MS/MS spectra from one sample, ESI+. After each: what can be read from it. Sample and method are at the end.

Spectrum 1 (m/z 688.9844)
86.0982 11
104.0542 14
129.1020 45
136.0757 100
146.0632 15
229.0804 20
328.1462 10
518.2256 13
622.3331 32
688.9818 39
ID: Small ions: 136.0757 C8H10NO+. Possible markers: 136.0757 (tyrosine immonium). Elutes at 232 s.

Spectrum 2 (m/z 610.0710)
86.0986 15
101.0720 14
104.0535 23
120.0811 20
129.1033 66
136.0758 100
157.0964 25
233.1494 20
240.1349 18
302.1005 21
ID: Small ions: 136.0758 C8H10NO+, 120.0811 C8H10N+. Possible markers: 136.0758 (tyrosine immonium), 120.0811 (phenylalanine immonium). Elutes at 233 s.

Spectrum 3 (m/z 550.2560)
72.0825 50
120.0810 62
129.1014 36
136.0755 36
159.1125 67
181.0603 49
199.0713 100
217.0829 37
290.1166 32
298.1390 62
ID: Small ions: 120.0810 C8H10N+. Possible markers: 120.0810 (phenylalanine immonium). Elutes at 234 s.

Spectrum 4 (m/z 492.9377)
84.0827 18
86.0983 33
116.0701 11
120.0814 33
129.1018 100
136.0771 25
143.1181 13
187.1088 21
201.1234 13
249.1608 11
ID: Small ions: 143.1181 C7H15N2O+, 120.0814 C8H10N+. Possible markers: 120.0814 (phenylalanine immonium). Elutes at 234 s.

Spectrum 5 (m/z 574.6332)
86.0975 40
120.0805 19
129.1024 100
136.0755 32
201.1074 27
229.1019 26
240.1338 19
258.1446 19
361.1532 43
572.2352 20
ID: Small ions: 129.1024 C6H13N2O+, 120.0805 C8H10N+. Possible markers: 120.0805 (phenylalanine immonium). Elutes at 235 s.

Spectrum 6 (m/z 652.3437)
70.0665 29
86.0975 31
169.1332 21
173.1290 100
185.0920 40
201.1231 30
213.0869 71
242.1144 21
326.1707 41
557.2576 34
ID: Small ions: 173.1290 C8H17N2O2+. Elutes at 237 s.

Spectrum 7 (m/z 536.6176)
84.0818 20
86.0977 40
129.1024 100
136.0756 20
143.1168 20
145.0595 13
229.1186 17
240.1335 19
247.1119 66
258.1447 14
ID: Small ions: 129.1024 C6H13N2O+. Elutes at 240 s.

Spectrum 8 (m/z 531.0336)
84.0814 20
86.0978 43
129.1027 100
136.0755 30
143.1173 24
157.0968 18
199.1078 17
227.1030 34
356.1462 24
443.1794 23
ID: Small ions: 129.1027 C6H13N2O+, 84.0814 C5H10N+. Possible markers: 84.0814 (lysine or pipecolate immonium). Elutes at 240 s.

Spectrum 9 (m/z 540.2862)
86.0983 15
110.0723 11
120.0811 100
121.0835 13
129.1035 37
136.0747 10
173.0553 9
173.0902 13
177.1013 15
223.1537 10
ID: Small ions: 173.0553 C6H9N2O4+, 120.0811 C8H10N+. Possible markers: 120.0811 (phenylalanine immonium). Elutes at 249 s.

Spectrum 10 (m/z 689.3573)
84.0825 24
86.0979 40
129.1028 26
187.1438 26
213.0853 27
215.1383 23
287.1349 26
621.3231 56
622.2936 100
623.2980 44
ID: Small ions: 129.1028 C6H13N2O+. Elutes at 255 s.

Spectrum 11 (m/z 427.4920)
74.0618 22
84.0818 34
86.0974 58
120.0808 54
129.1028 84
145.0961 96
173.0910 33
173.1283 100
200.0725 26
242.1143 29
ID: Small ions: 129.1028 C6H13N2O+, 120.0808 C8H10N+. Possible markers: 120.0808 (phenylalanine immonium). Elutes at 261 s.

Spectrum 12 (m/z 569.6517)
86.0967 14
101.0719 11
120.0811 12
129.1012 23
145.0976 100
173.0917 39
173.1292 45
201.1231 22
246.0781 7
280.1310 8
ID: Small ions: 173.1292 C8H17N2O2+, 173.0917 C7H13N2O3+, 145.0976 C6H13N2O2+, 120.0811 C8H10N+, 101.0719 C4H9N2O+, 86.0967 C5H12N+. Elutes at 261 s.

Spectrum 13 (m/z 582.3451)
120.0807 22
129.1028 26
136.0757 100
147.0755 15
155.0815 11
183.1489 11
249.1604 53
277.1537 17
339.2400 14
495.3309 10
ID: Small ions: 129.1028 C6H13N2O+, 120.0807 C8H10N+. Possible markers: 120.0807 (phenylalanine immonium). Elutes at 263 s.

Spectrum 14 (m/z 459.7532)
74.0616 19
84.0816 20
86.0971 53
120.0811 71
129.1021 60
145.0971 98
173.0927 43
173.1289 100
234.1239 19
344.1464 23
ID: Small ions: 173.1289 C8H17N2O2+, 173.0927 C7H13N2O3+, 145.0971 C6H13N2O2+, 120.0811 C8H10N+, 86.0971 C5H12N+, 84.0816 C5H10N+. Possible markers: 120.0811 (phenylalanine immonium), 86.0971 (leucine or isoleucine immonium), 84.0816 (lysine or pipecolate immonium). Elutes at 263 s.

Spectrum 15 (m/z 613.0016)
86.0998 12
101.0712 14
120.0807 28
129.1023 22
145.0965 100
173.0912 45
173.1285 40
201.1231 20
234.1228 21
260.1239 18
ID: Small ions: 129.1023 C6H13N2O+, 120.0807 C8H10N+, 101.0712 C4H9N2O+. Possible markers: 120.0807 (phenylalanine immonium). Elutes at 264 s.

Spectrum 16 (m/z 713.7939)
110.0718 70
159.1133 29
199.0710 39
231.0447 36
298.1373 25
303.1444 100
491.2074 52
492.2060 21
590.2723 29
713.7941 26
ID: Small ions: 159.1133 C7H15N2O2+. Elutes at 264 s.

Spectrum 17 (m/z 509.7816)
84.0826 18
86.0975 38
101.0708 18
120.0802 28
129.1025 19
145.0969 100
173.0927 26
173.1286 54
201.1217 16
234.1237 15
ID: Small ions: 173.0927 C7H13N2O3+, 145.0969 C6H13N2O2+, 129.1025 C6H13N2O+, 101.0708 C4H9N2O+. Elutes at 274 s.

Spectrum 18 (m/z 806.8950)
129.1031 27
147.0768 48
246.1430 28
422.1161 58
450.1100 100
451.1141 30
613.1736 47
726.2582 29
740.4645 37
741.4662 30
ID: Small ions: 147.0768 C5H11N2O3+, 129.1031 C6H13N2O+. Elutes at 276 s.

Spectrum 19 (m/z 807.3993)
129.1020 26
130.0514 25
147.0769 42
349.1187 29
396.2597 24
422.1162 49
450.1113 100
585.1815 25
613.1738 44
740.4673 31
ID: Small ions: 147.0769 C5H11N2O3+. Elutes at 278 s.

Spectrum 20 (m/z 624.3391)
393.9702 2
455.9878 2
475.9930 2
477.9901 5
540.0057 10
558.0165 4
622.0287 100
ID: Ion formula probably C32H50NO11+. The call may need more than this one scan. Much of the strong signal is not assigned to this ion. Elutes at 280 s.

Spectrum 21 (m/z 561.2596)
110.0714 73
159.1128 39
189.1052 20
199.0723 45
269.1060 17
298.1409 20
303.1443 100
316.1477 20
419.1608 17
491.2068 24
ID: Small ions: 110.0714 C5H8N3+. Possible markers: 110.0714 (histidine immonium). Elutes at 281 s.

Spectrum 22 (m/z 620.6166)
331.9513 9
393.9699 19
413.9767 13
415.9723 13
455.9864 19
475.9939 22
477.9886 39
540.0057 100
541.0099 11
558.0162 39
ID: Reads as inorganic or metal-containing ion. Estimated probability 0.80. Elutes at 301 s.

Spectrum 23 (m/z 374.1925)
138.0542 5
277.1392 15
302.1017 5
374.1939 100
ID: The ion is C19H29NNaO5+. Another ion of the same compound would help confirm this. Elutes at 320 s.

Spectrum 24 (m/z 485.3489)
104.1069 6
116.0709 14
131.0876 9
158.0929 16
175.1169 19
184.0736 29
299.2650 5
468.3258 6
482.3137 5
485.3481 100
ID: Small ions: 158.0929 C6H12N3O2+, 116.0709 C5H10NO2+, 104.1069 C5H14NO+. Possible markers: 104.1069 (choline). Elutes at 402 s.

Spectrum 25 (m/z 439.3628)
112.0865 9 C5H10N3+
116.0718 20 C5H10NO2+
130.0973 5 C5H12N3O+
135.1192 4
158.0923 34 C6H12N3O2+
175.1204 22
380.3170 23 C23H42NO3+ loss of CH5N3
381.3188 7
422.3376 13 C24H44N3O3+ loss of NH3
439.3650 100 C24H47N4O3+ precursor
ID: A weak lead: FA 18:1 amide of arginine, C24H46N4O3, [M+H]+. Estimated probability 0.50. Elutes at 420 s.

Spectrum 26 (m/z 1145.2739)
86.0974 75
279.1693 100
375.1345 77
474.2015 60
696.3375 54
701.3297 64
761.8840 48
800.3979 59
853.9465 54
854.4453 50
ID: Unassigned. Elutes at 564 s.

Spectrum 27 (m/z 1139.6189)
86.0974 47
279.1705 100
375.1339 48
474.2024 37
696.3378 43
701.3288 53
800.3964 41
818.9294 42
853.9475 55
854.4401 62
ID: No confident match or formula. Elutes at 566 s.

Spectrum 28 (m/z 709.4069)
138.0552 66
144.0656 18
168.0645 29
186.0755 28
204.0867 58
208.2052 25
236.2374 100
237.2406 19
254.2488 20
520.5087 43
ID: Small ions: 144.0656 C6H10NO3+, 138.0552 C7H8NO2+. Elutes at 569 s.

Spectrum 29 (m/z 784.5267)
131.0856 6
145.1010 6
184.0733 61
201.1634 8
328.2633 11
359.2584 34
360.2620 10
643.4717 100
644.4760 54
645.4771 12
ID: Small ions: 145.1010 C11H13+, 131.0856 C10H11+. Elutes at 571 s.

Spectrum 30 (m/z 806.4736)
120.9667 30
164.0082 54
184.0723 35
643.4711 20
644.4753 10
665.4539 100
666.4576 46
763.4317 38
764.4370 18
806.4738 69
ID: The ion is C45H70NNaO8P+. Elutes at 573 s.

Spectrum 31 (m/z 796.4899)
119.0861 7 C9H11+
121.1005 4 C9H13+
131.0851 5 C10H11+
147.1180 5 C11H15+
184.0739 100
305.9774 5 C7H10KNO8P+
385.2739 6
655.4734 59
656.4767 26
657.4763 13
ID: Ion formula probably C41H76KNO9P+. Another ion of the same compound would help confirm this. Estimated probability 0.60. Elutes at 575 s.

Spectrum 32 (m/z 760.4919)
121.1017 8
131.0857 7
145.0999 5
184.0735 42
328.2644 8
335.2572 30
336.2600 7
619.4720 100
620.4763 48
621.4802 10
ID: The ion is C43H71NO8P+. Elutes at 578 s.

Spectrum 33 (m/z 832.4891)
120.9666 21
164.0083 52 C2H8NNaO4P+
184.0735 62
669.4889 18
670.4909 11
691.4694 100
692.4735 55
789.4456 44 C45H67NaO8P+ loss of C2H5N
790.4456 21 C44H66NNaO8P+ loss of C3H6
832.4919 67 C47H72NNaO8P+ precursor
ID: The ion is C47H72NNaO8P+. Estimated probability 0.94. Elutes at 585 s.

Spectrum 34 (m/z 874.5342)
146.9820 15 C2H5NaO4P+
184.0730 19
385.2738 12
398.2728 8
691.4700 28
692.4741 11
695.5035 100
815.4609 18 C47H69NaO8P+ loss of C3H9N
816.4662 12
874.5323 24 C50H78NNaO8P+ precursor
ID: A weak lead: PC 42:11, C50H78NO8P, [M+Na]+. This scan alone may not settle the call. Estimated probability 0.59. Elutes at 603 s.

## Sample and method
Source given for the study: food metagenome
Mass spectrometer: maXis
Material: Shrimp_cooked_NS_as_to_cooking_method
Method: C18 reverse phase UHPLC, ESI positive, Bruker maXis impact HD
Extract: ethanol-water (19:1)
Setting: solid material, frozen
Title: GFOP - Food - Beverage - Data set 1
Keywords: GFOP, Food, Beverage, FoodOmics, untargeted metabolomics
